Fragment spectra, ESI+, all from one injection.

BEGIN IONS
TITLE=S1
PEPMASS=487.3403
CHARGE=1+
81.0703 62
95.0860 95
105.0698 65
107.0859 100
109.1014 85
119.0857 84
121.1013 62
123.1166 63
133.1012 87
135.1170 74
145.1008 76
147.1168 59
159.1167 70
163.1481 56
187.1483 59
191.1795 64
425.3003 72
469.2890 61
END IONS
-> Ion formula probably C30H47O5+. (p = 0.80). Observed at 301 s.
Fragment ions: 81.0703 = C6H9+ | 95.0860 = C7H11+ | 105.0698 = C8H9+ | 107.0859 = C8H11+ | 109.1014 = C8H13+ | 119.0857 = C9H11+ | 121.1013 = C9H13+ | 123.1166 = C9H15+ | 133.1012 = C10H13+ | 135.1170 = C10H15+ | 145.1008 = C11H13+ | 147.1168 = C11H15+ | 159.1167 = C12H15+ | 163.1481 = C12H19+ | 187.1483 = C14H19+ | 191.1795 = C14H23+

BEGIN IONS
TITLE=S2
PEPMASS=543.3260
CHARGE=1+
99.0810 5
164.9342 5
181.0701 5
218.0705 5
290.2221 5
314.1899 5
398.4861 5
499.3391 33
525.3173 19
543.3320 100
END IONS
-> Mass differences fit H2O to 525.3173. Small ions: 99.0810 C6H11O+. No confident formula. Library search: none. Observed at 307 s.

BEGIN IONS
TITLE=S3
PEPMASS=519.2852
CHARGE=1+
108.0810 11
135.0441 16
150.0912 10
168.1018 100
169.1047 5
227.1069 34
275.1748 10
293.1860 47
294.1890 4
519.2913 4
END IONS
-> Small ions: 150.0912 C9H12NO+, 108.0810 C7H10N+. No confident formula. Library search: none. Observed at 310 s.

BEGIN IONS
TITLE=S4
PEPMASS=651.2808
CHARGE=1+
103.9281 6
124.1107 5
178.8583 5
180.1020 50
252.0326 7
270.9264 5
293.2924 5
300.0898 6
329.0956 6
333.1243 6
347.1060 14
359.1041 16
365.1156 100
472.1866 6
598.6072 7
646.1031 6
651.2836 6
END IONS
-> Tentative formulas, best first: C37H39N4O7+ 0.09. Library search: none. Observed at 310 s.

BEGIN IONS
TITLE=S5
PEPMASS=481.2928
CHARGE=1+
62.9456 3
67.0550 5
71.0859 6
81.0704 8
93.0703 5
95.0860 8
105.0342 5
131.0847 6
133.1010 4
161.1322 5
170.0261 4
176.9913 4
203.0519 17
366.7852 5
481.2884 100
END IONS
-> Small ions: 161.1322 C12H17+, 133.1010 C10H13+, 95.0860 C7H11+, 93.0703 C7H9+, 81.0704 C6H9+, 71.0859 C5H11+. No confident formula. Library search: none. Observed at 317 s.

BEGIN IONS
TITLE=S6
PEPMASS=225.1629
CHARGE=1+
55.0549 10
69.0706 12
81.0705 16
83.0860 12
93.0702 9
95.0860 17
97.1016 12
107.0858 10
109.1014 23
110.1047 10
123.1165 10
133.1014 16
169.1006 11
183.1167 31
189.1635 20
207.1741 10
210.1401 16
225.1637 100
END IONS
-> Ion formula probably C17H21+. (p = 0.53). Observed at 323 s.
Fragment ions: 55.0549 = C4H7+ | 69.0706 = C5H9+ | 81.0705 = C6H9+ | 83.0860 = C6H11+ | 93.0702 = C7H9+ | 95.0860 = C7H11+ | 97.1016 = C7H13+ | 107.0858 = C8H11+ | 109.1014 = C8H13+ | 123.1165 = C9H15+ | 133.1014 = C10H13+ | 169.1006 = C13H13+ | 183.1167 = C14H15+ | 210.1401 = C16H18+• | 225.1637 = C17H21+ (precursor)

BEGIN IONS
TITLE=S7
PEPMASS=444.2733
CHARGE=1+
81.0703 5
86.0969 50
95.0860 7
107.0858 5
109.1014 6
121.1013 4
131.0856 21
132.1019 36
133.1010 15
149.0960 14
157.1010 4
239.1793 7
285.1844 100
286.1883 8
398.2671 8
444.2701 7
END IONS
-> Likely formula C26H37NO5 ([M+H]+, ion C26H38NO5+). (p = 0.86). Observed at 325 s.
Fragment ions: 81.0703 = C6H9+ | 86.0969 = C5H12N+ | 95.0860 = C7H11+ | 107.0858 = C8H11+ | 109.1014 = C8H13+ | 121.1013 = C9H13+ | 131.0856 = C10H11+ | 132.1019 = C6H14NO2+ | 133.1010 = C10H13+ | 149.0960 = C10H13O+ | 157.1010 = C12H13+ | 239.1793 = C18H23+ | 285.1844 = C19H25O2+ | 444.2701 = C26H38NO5+ (precursor)
Candidates for C26H37NO5 [M+H]+, with the chance of each: CCC(C)C(NC(=O)C(C)c1ccc2c(c1)CCC1C(C)(C(=O)O)CCCC21C)C(=O)O (in silico), p=0.10 | not listed, p=0.90

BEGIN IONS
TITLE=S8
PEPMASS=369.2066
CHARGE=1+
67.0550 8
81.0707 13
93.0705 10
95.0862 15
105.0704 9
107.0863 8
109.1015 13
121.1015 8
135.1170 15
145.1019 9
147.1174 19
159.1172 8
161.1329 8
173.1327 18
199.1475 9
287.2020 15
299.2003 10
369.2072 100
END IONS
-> Small ions: 173.1327 C13H17+, 161.1329 C12H17+, 159.1172 C12H15+, 147.1174 C11H15+, 135.1170 C10H15+, 121.1015 C9H13+, 109.1015 C8H13+, 105.0704 C8H9+. No confident formula. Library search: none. Observed at 342 s.

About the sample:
Organism: Rattus norvegicus
MS platform: Q Exactive
Latitude and longitude as deposited: 42.06 N, 87.67 W
Method: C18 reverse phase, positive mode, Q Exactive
Extract: methanol-water methanol-water (1:1)
Strain: Sprague Dawley
Material: feces
Time: time point 2
Treatment: control diet
Study: ONR Primary - Stool and Plasma
MassIVE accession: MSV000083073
